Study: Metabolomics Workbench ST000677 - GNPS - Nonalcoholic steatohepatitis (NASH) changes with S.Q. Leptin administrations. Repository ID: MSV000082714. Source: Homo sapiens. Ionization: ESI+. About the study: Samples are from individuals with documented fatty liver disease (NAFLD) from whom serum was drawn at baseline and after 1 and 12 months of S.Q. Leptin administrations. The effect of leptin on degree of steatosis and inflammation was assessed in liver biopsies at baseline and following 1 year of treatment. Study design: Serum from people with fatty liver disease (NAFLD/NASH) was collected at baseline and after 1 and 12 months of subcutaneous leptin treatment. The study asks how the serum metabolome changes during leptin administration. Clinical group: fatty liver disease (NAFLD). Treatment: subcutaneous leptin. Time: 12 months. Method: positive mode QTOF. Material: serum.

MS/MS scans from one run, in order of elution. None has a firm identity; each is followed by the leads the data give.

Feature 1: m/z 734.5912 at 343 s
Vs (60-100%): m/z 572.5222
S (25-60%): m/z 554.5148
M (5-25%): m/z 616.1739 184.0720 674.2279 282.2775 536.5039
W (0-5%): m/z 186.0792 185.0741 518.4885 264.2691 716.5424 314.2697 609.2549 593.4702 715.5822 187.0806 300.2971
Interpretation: Likely the lipid HexCer 38:3;O2 (C44H81NO8, [M+H-H2O]+). Estimated probability 0.73.
Peak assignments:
- 184.0720 = C9H12O4+•
- 282.2775 = C18H36NO+
- 536.5039 = C34H66NO3+
- 554.5148 = C34H68NO4+
- 572.5222 = C34H70NO5+

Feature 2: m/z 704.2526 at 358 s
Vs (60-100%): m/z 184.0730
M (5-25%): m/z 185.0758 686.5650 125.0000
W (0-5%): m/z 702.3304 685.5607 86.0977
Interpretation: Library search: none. Formula candidates: C38H39N3NaO9+, score 0.09.

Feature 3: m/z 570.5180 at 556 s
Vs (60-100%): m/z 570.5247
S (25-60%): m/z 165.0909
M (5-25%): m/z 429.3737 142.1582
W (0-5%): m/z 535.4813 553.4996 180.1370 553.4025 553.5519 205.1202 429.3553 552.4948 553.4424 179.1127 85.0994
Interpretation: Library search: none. No formula scored well. Neutral losses: H2O + NH3 to 535.4813. By mass alone: 142.1582 C9H20N+.

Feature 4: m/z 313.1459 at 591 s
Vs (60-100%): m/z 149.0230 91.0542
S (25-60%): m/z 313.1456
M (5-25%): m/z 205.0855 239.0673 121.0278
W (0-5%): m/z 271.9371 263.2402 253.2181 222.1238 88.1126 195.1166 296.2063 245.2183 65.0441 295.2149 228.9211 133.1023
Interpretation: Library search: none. Formula candidates: C16H25O4S+, score 0.65. Top candidate: [M+H]+ of C16H24O4S. Assuming C16H25O4S+: main product ions: 205.0855 C12H13O3+, 149.0230 C8H5O3+, 121.0278 C7H5O2+, 91.0542 C7H7+.

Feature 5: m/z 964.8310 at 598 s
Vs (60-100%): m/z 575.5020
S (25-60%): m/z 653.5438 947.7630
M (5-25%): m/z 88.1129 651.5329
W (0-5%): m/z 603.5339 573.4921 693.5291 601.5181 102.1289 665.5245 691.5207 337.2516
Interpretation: Tentative composition C62H110NO6+. This scan alone may not settle the call. Estimated probability 0.72.
Peak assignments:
- 575.5020 = C37H67O4+
- 603.5339 = C39H71O4+
- 651.5329 = C43H71O4+

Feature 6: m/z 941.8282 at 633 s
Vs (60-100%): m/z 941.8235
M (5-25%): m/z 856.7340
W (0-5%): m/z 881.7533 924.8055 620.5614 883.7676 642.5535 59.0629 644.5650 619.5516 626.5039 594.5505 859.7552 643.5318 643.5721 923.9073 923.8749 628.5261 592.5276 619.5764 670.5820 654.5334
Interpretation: Tentative composition C59H109N2O6+. Another ion of the same compound would help confirm this. Estimated probability 0.90.
Peak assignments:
- 592.5276 = C37H70NO4+
- 620.5614 = C39H74NO4+
- 628.5261 = C40H70NO4+
- 643.5318 = C41H71O5+
- 856.7340 = C54H98NO6+ (loss of C5H11N)
- 859.7552 = C58H99O4+ (loss of CH10N2O2)
- 881.7533 = C57H101O6+ (loss of C2H8N2)
- 924.8055 = C59H106NO6+ (loss of NH3)
- 941.8235 = C59H109N2O6+ (precursor)

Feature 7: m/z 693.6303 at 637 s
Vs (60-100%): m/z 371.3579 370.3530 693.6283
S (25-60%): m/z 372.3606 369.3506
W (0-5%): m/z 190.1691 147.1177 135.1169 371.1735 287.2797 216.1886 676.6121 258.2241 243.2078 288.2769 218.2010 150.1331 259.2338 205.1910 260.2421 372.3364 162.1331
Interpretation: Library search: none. Formula candidates: C43H85N2O2S+, score 0.67.

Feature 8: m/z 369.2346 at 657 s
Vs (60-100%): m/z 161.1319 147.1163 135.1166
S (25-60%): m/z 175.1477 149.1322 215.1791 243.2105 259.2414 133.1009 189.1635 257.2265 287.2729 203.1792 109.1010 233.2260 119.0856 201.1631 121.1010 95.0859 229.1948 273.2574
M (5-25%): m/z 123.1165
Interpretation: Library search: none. Formula candidates: C23H33N2S+, score 0.15. By mass alone: 161.1319 C12H17+, 149.1322 C11H17+, 147.1163 C11H15+, 135.1166 C10H15+, 133.1009 C10H13+, 123.1165 C9H15+, 121.1010 C9H13+, 119.0856 C9H11+, 109.1010 C8H13+, 95.0859 C7H11+.
